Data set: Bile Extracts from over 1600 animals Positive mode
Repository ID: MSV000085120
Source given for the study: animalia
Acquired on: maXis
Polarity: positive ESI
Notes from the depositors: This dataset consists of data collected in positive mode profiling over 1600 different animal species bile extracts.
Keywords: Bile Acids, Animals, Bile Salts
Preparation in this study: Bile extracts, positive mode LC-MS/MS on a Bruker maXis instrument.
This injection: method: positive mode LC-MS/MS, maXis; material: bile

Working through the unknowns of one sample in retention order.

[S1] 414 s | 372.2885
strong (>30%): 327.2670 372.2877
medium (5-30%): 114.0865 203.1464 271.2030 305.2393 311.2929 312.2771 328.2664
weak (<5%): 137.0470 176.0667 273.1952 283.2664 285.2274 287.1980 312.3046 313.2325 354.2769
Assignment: Precursor loses H2O to 354.2769, CH3NO to 327.2670.

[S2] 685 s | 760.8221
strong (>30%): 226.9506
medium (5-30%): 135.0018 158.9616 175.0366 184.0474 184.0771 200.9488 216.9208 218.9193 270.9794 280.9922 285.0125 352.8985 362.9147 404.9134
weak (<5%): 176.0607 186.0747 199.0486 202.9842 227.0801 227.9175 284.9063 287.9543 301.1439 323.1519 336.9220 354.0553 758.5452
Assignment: Likely salt cluster ion: C10H10O20ClNa12+. (p = 0.53)

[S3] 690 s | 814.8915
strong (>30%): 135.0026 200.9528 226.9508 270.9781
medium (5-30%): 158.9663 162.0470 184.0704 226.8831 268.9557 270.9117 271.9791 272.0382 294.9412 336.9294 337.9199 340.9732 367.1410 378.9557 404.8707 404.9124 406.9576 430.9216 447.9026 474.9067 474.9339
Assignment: Likely salt cluster ion: C12H21N2O22PNa7K2+. (p = 0.52)

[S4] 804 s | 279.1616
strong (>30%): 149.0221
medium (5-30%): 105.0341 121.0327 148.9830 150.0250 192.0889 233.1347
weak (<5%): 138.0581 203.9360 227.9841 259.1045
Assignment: Candidate ion formulas, none certain: C13H27O4S+ 0.21.
